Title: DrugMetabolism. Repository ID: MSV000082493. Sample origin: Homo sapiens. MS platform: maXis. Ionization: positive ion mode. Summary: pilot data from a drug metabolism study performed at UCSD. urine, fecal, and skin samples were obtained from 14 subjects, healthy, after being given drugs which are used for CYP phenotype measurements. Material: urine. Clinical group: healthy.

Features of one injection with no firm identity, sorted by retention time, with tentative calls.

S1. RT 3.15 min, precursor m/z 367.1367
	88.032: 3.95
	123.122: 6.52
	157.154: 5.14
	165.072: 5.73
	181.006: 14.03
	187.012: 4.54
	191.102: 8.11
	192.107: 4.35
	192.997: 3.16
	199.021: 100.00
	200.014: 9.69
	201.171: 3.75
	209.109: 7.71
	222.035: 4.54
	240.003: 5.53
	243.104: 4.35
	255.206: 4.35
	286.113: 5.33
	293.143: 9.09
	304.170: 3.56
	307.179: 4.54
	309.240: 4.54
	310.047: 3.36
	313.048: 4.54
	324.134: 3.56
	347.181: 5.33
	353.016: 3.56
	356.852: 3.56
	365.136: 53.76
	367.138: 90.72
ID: Ion formula probably C16H24NaO8+.
Annotated peaks: 367.138 precursor | 243.104 C8H19O8+ (loss of C8H5Na) | 191.102 C10H16NaO2+ (loss of C6H8O6)

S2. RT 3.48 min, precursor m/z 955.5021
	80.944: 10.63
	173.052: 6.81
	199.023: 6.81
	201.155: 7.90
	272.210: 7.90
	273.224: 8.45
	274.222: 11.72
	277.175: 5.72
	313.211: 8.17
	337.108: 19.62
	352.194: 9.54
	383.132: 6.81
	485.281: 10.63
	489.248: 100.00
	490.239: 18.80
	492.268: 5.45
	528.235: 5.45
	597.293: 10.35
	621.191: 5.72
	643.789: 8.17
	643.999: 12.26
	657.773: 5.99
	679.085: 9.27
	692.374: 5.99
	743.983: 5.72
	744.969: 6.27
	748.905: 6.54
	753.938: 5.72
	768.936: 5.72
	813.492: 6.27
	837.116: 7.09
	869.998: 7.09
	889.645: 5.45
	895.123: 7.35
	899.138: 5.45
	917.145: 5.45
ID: [2M+Na]+ of C25H38O8; a weak lead is Androsterone glucuronide, CC12CCC3C(CCC4CC(OC5OC(C(=O)O)C(O)C(O)C5O)CCC43C)C1CCC2=O or something close to it. Another ion of the same compound would help confirm this.
Annotated peaks: 597.293 C32H46NaO9+ | 199.023 C8H7O6+

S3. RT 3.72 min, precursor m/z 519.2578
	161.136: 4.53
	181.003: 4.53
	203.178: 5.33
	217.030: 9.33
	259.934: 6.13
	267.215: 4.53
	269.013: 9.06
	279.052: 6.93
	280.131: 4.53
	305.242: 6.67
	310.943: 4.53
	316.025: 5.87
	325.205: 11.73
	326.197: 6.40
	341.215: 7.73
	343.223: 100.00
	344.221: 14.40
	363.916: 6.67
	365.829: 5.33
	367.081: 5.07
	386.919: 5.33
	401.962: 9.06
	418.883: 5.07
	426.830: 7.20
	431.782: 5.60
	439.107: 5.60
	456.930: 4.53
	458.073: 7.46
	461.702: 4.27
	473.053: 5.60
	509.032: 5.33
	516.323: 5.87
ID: Ion formula probably C26H40NaO9+.
Annotated peaks: 341.215 C15H33O8+ (loss of C11H7NaO) | 203.178 C15H23+

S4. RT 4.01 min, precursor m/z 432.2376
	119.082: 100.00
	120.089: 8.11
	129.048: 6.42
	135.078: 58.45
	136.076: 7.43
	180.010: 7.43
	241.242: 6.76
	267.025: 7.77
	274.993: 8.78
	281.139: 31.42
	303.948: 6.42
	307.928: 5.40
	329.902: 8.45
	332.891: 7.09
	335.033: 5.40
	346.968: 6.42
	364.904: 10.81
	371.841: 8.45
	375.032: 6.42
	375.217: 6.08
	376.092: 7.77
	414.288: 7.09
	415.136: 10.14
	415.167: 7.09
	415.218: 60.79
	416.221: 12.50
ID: Ion formula probably C24H34NO6+. Another ion of the same compound would help confirm this. Much of the strong signal is not assigned to this ion.
